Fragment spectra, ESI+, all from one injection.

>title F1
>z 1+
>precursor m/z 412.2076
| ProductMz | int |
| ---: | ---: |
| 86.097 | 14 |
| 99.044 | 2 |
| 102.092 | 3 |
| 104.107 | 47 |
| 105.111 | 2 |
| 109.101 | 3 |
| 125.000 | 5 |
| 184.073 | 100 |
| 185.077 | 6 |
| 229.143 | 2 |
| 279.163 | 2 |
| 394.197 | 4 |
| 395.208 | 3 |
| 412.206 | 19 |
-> A weak lead: LPC 9:1;O, C17H34NO8P, [M+H]+. RT = 2.2 min.
Peak assignments: 412.206 C17H35NO8P+ (precursor); 184.073 C5H15NO4P+; 125.000 C2H6O4P+; 104.107 C5H14NO+; 86.097 C5H12N+

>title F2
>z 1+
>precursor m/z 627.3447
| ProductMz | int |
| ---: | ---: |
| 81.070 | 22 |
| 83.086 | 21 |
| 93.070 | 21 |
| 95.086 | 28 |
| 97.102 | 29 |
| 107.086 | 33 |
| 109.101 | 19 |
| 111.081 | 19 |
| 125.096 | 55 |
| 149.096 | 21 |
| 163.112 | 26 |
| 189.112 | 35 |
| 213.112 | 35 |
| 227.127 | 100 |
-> Small ions: 163.112 C11H15O+, 111.081 C7H11O+, 109.101 C8H13+, 107.086 C8H11+, 97.102 C7H13+, 95.086 C7H11+, 93.070 C7H9+, 83.086 C6H11+, 81.070 C6H9+. No formula scored well. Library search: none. RT = 5.0 min

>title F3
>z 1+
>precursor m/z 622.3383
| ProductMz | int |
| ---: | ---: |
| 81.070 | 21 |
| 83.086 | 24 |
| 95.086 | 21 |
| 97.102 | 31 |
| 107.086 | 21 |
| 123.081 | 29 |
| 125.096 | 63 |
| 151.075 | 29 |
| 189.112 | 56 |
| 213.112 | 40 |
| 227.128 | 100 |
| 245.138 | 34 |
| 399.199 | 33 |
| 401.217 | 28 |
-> Small ions: 107.086 C8H11+, 97.102 C7H13+, 95.086 C7H11+, 83.086 C6H11+, 81.070 C6H9+. No formula scored well. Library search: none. RT = 4.3 min

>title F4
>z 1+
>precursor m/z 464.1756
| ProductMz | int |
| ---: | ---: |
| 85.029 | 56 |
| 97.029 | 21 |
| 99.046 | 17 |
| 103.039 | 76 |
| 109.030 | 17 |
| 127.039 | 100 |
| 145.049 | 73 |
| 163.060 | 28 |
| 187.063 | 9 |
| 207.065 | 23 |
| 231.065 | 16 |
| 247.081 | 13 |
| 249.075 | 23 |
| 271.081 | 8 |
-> [M+NH4]+ of C19H26O12; a weak lead is COc1cc(OC2OC(COC(=O)CC(C)(O)CC(=O)O)C(O)C(O)C2O)ccc1O or something close to it. RT = 1.8 min.
Structure candidates for C19H26O12 [M+NH4]+, most likely first: COc1cc(OC2OC(COC(=O)CC(C)(O)CC(=O)O)C(O)C(O)C2O)ccc1O 0.28; something else 0.72
Peak assignments: 271.081 C12H15O7+; 249.075 C13H13O5+; 247.081 C10H15O7+; 231.065 C13H11O4+; 207.065 C11H11O4+; 163.060 C6H11O5+; 145.049 C6H9O4+; 127.039 C6H7O3+; 103.039 C4H7O3+; 97.029 C5H5O2+; 85.029 C4H5O2+

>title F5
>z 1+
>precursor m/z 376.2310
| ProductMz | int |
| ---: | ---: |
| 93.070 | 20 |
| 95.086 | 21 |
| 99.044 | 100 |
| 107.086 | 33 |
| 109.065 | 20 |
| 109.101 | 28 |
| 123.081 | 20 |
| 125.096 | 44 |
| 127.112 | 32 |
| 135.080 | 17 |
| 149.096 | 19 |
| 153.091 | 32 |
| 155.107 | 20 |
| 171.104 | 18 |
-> Candidate ion formulas, none certain: C16H35NNaO7+ 0.53; C22H34NO2S+ 0.46. The first would be C16H35NO7 as [M+Na]+. Assuming C16H35NNaO7+: fragments: 155.107 C9H15O2+, 127.112 C8H15O+, 109.101 C8H13+, 109.065 C7H9O+, 107.086 C8H11+, 99.044 C5H7O2+, 95.086 C7H11+, 93.070 C7H9+. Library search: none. RT = 3.7 min

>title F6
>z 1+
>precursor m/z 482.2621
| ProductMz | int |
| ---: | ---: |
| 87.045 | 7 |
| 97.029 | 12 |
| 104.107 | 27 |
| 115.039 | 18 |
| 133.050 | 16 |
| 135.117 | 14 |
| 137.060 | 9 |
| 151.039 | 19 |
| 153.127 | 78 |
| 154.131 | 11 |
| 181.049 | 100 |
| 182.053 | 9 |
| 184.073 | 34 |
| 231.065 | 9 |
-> Small ions: 153.127 C10H17O+, 135.117 C10H15+, 133.050 C5H9O4+, 115.039 C5H7O3+, 104.107 C5H14NO+, 97.029 C5H5O2+, 87.045 C4H7O2+. Commonly read as 104.107 (choline), though other structures fit. No formula scored well. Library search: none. RT = 2.6 min

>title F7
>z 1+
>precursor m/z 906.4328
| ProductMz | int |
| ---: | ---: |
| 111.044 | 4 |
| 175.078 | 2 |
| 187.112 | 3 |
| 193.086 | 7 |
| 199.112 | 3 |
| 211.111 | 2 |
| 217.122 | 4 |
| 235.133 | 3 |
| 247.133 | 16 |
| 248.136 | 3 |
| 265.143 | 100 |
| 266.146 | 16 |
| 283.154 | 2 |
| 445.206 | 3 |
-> [2M+NH4]+ of C21H32O10; a weak lead is dihydrophaseic acid 4-O-glucoside, CC(C=CC1(O)C2(C)COC1(C)CC(OC1OC(CO)C(O)C(O)C1O)C2)=CC(=O)O or something close to it. Likely class: Prenol lipids. Another ion of the same compound would help confirm this. RT = 2.2 min.
Peak assignments: 265.143 C15H21O4+; 247.133 C15H19O3+; 193.086 C11H13O3+; 111.044 C6H7O2+

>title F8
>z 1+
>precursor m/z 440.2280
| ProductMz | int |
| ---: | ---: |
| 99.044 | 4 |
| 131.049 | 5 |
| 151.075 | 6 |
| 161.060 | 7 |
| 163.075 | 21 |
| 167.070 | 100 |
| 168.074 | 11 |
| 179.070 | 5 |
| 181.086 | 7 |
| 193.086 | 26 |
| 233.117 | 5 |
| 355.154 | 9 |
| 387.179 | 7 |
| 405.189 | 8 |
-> [M+NH4]+ of C22H30O8; best candidate, uncertain: 5,5'-Dimethoxysecoisolariciresinol, COc1cc(CC(CO)C(CO)Cc2cc(OC)c(O)c(OC)c2)cc(OC)c1O. Likely class: Dibenzylbutane lignans. RT = 2.8 min.
Structure candidates for C22H30O8 [M+NH4]+, most likely first: 5,5'-Dimethoxysecoisolariciresinol, COc1cc(CC(CO)C(CO)Cc2cc(OC)c(O)c(OC)c2)cc(OC)c1O 0.52; something else 0.48
Peak assignments: 387.179 C22H27O6+ (2 H2O + NH3 lost); 355.154 C21H23O5+ (CH11NO3 lost); 233.117 C14H17O3+; 193.086 C11H13O3+; 181.086 C10H13O3+; 179.070 C10H11O3+; 167.070 C9H11O3+; 163.075 C10H11O2+; 161.060 C10H9O2+; 151.075 C9H11O2+; 131.049 C9H7O+; 99.044 C5H7O2+

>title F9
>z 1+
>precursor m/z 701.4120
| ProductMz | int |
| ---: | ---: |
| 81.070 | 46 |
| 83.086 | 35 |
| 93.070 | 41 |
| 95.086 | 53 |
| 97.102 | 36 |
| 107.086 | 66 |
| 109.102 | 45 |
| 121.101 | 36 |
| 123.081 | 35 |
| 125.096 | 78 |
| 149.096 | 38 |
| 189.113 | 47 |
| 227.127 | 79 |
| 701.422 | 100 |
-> Small ions: 109.102 C8H13+, 107.086 C8H11+, 97.102 C7H13+, 95.086 C7H11+, 93.070 C7H9+, 83.086 C6H11+, 81.070 C6H9+. Candidate ion formulas, none certain: C36H61O13+ 0.20. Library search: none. RT = 5.1 min

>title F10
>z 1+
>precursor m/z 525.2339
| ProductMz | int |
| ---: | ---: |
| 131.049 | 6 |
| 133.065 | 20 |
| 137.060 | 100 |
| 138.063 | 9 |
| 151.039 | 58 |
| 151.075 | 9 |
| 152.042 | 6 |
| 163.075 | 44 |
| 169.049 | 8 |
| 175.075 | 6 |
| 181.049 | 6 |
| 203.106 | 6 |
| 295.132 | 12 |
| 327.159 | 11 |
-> [M+H]+ of C26H36O11; a weak lead is Secoisolariciresinol monoglucoside, COc1cc(CC(CO)C(COC2OC(CO)C(O)C(O)C2O)Cc2ccc(O)c(OC)c2)ccc1O or something close to it. Likely class: Lignan glycosides. RT = 2.7 min.
Structure candidates for C26H36O11 [M+H]+, most likely first: Secoisolariciresinol monoglucoside, COc1cc(CC(CO)C(COC2OC(CO)C(O)C(O)C2O)Cc2ccc(O)c(OC)c2)ccc1O 0.27; something else 0.73
Peak assignments: 327.159 C20H23O4+; 203.106 C13H15O2+; 181.049 C9H9O4+; 175.075 C11H11O2+; 169.049 C8H9O4+; 163.075 C10H11O2+; 151.075 C9H11O2+; 151.039 C8H7O3+; 137.060 C8H9O2+; 133.065 C9H9O+; 131.049 C9H7O+

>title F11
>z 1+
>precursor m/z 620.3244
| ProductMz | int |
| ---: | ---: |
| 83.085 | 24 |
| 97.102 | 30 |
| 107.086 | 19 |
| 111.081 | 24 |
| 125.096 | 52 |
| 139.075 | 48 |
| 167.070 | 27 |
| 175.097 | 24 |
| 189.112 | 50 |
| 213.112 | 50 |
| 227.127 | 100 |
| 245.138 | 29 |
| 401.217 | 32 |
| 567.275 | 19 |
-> Best ion formula, uncertain: C29H50NO13+. RT = 4.3 min.
Peak assignments: 401.217 C20H33O8+; 245.138 C12H21O5+; 227.127 C12H19O4+; 213.112 C11H17O4+; 189.112 C9H17O4+; 175.097 C8H15O4+; 167.070 C9H11O3+; 139.075 C8H11O2+; 111.081 C7H11O+; 107.086 C8H11+; 97.102 C7H13+; 83.085 C6H11+

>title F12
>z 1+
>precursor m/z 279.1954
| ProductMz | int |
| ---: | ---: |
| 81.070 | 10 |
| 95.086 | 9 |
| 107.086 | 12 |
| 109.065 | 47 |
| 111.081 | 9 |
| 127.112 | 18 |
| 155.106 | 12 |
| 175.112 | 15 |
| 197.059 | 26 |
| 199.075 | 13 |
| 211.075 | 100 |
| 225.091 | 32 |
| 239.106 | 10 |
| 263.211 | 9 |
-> Composition C17H27O3+; not identified further. Some main peaks are unassigned, so the spectrum may be mixed. RT = 3.3 min

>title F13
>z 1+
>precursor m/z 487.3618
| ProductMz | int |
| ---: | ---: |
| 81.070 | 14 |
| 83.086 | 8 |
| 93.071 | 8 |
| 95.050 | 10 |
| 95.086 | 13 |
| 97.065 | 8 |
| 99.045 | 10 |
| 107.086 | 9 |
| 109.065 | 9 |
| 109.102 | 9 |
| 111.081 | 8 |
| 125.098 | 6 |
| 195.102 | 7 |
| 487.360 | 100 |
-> Candidate ion formulas, none certain: C27H51O7+ 0.73. The first would be C27H50O7 as [M+H]+. Assuming C27H51O7+: assigned ions: 195.102 C11H15O3+, 111.081 C7H11O+, 109.102 C8H13+, 109.065 C7H9O+, 107.086 C8H11+, 99.045 C5H7O2+, 97.065 C6H9O+, 95.086 C7H11+, 95.050 C6H7O+, 83.086 C6H11+, 81.070 C6H9+. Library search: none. RT = 5.8 min

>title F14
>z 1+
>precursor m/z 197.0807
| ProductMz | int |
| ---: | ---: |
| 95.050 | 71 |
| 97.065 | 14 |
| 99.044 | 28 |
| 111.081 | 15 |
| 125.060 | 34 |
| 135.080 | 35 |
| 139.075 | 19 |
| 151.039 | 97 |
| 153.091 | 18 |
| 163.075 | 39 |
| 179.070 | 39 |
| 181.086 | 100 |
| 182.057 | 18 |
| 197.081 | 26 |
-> Composition C10H13O4+; not identified further. RT = 1.9 min.
Peak assignments: 197.081 C10H13O4+ (precursor); 182.057 C9H10O4+•; 179.070 C10H11O3+ (H2O lost); 151.039 C8H7O3+ (C2H6O lost); 139.075 C8H11O2+ (C2H2O2 lost); 125.060 C7H9O2+ (C3H4O2 lost); 111.081 C7H11O+ (C3H2O3 lost); 99.044 C5H7O2+ (C5H6O2 lost); 97.065 C6H9O+; 95.050 C6H7O+

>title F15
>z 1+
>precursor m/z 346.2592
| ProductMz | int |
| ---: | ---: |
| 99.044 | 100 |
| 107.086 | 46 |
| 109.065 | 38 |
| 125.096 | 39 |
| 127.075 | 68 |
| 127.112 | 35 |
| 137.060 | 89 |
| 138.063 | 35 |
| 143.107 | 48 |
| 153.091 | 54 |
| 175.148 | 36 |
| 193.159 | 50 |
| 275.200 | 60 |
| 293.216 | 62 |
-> Best ion formula, uncertain: C18H36NO5+. RT = 3.0 min.
Peak assignments: 275.200 C18H27O2+ (H9NO3 lost); 175.148 C13H19+; 143.107 C8H15O2+; 137.060 C8H9O2+; 127.112 C8H15O+; 127.075 C7H11O2+; 109.065 C7H9O+; 107.086 C8H11+; 99.044 C5H7O2+

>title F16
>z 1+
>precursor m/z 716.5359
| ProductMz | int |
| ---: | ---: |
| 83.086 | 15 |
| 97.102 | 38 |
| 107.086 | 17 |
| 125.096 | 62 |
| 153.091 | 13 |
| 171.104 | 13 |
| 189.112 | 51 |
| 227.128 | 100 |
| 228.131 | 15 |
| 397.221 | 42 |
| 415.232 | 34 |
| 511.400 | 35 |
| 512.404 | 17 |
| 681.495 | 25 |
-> Small ions: 107.086 C8H11+, 97.102 C7H13+, 83.086 C6H11+. No formula scored well. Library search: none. RT = 6.2 min

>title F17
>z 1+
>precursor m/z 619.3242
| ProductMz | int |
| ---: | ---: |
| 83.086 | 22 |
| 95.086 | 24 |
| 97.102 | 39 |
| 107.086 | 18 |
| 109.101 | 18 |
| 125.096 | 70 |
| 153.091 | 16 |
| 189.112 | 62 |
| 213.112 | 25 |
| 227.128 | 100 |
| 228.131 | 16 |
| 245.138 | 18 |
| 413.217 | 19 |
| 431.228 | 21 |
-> Best ion formula, uncertain: C32H47N2O10+. The call may need more than this one scan. RT = 4.5 min.
Structure candidates for C16H23NO5 [2M+H]+, most likely first: COC(=O)C1(C(O)C2C=CCCC2)NC(=O)C2CCOC21C 0.27; CN1C(=O)C(CCO)C2(C)OC(=O)C12C(O)C1C=CCCC1 0.03; something else 0.70
Peak assignments: 431.228 C21H35O9+; 413.217 C21H33O8+; 245.138 C12H21O5+; 227.128 C12H19O4+; 213.112 C11H17O4+; 189.112 C9H17O4+; 109.101 C8H13+; 107.086 C8H11+; 97.102 C7H13+; 95.086 C7H11+; 83.086 C6H11+

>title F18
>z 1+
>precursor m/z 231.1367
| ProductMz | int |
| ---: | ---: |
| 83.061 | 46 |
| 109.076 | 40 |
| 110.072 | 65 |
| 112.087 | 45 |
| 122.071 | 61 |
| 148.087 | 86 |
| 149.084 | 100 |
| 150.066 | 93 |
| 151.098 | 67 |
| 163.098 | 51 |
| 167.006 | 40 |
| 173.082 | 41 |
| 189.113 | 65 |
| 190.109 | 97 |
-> Small ions: 163.098 C8H11N4+, 151.098 C7H11N4+, 148.087 C8H10N3+, 122.071 C6H8N3+, 112.087 C5H10N3+, 110.072 C5H8N3+, 109.076 C6H9N2+, 83.061 C4H7N2+. Commonly read as 110.072 (histidine immonium), though other structures fit. No formula scored well. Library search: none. RT = 7.5 min

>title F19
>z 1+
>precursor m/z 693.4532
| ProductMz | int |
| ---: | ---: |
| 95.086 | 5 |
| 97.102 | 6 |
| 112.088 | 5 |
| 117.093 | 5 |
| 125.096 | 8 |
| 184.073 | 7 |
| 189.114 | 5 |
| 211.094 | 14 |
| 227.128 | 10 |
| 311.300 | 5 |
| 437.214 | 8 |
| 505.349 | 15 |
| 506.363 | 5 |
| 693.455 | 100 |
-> Small ions: 97.102 C7H13+, 95.086 C7H11+. No formula scored well. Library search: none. RT = 6.0 min

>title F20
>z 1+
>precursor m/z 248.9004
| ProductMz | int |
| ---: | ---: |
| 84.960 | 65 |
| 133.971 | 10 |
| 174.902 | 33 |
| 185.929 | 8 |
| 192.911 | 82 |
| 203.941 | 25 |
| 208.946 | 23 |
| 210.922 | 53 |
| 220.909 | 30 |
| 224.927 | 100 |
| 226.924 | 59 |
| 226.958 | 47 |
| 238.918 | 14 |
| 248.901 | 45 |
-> Likely inorganic or metal-containing ion. RT = 8.3 min

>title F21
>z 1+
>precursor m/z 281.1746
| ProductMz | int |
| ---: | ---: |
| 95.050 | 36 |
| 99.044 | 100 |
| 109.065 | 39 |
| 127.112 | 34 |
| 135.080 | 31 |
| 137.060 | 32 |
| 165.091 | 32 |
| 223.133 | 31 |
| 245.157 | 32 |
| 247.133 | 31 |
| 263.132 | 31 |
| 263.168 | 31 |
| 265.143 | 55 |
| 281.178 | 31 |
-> Candidate ion formulas, none certain: C16H25O4+ 0.63. The first would be C16H24O4 as [M+H]+. Assuming C16H25O4+: fragments: 265.143 C15H21O4+, 247.133 C15H19O3+, 223.133 C13H19O3+, 165.091 C10H13O2+, 137.060 C8H9O2+, 127.112 C8H15O+, 109.065 C7H9O+, 99.044 C5H7O2+, 95.050 C6H7O+. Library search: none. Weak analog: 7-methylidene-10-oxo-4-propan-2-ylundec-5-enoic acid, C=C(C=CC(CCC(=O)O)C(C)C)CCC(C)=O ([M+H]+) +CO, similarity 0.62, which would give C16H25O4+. RT = 2.6 min

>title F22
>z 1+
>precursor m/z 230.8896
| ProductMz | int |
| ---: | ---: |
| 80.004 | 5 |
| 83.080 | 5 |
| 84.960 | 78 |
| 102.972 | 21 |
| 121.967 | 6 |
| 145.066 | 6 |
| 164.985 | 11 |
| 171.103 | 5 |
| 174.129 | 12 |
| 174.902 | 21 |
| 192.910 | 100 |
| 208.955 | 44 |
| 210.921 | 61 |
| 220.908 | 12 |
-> Likely inorganic or metal-containing ion. RT = 8.3 min

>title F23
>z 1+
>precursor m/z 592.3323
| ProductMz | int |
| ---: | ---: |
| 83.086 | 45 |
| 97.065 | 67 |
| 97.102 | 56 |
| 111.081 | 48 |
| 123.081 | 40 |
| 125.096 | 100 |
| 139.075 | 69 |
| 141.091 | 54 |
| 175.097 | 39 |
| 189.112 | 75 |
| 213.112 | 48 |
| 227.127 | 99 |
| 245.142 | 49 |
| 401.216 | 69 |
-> Candidate ion formulas, none certain: C28H50NO12+ 0.83. Assuming C28H50NO12+: fragment formulas: 401.216 C20H33O8+, 227.127 C12H19O4+, 213.112 C11H17O4+, 189.112 C9H17O4+, 175.097 C8H15O4+, 141.091 C8H13O2+, 139.075 C8H11O2+, 111.081 C7H11O+, 97.102 C7H13+, 97.065 C6H9O+, 83.086 C6H11+. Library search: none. RT = 4.2 min

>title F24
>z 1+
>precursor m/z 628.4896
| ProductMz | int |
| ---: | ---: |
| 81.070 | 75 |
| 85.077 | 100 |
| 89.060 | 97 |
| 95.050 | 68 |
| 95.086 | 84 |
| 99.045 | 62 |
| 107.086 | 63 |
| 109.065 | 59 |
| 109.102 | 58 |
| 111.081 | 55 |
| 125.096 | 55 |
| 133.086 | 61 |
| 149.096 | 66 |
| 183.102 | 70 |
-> Small ions: 111.081 C7H11O+, 109.102 C8H13+, 109.065 C7H9O+, 107.086 C8H11+, 99.045 C5H7O2+, 95.086 C7H11+, 95.050 C6H7O+, 89.060 C4H9O2+, 85.077 C4H9N2+, 81.070 C6H9+. Commonly read as 89.060 (polyethylene glycol unit), though other structures fit. Candidate ion formulas, none certain: C34H66N3O7+ 0.14. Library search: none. RT = 5.8 min

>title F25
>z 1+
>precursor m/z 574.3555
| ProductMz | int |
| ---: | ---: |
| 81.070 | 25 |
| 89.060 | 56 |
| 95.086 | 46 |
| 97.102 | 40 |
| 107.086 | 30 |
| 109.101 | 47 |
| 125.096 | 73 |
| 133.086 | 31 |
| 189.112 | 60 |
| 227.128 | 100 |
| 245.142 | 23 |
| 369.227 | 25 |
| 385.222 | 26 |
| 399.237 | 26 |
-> Small ions: 109.101 C8H13+, 107.086 C8H11+, 97.102 C7H13+, 95.086 C7H11+, 89.060 C4H9O2+, 81.070 C6H9+. Commonly read as 89.060 (polyethylene glycol unit), though other structures fit. No formula scored well. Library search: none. RT = 5.2 min

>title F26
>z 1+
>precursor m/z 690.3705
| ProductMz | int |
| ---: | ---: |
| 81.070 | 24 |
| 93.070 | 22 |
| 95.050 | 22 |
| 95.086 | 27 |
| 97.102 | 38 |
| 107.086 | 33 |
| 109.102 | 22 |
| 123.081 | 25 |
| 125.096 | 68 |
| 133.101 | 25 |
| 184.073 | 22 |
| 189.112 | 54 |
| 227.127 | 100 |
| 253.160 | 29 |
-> Small ions: 109.102 C8H13+, 107.086 C8H11+, 97.102 C7H13+, 95.086 C7H11+, 95.050 C6H7O+, 93.070 C7H9+, 81.070 C6H9+. Candidate ion formulas, none certain: C33H56NO14+ 0.29. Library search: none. RT = 4.6 min

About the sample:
Source given for the study: drinking fountain
MS platform: Q Exactive
Preparation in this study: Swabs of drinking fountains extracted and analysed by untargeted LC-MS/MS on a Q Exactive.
Setting: public drinking fountain
Material: drinking fountain swab
Data set: Wide MS Course Human Habitat Group 5
MassIVE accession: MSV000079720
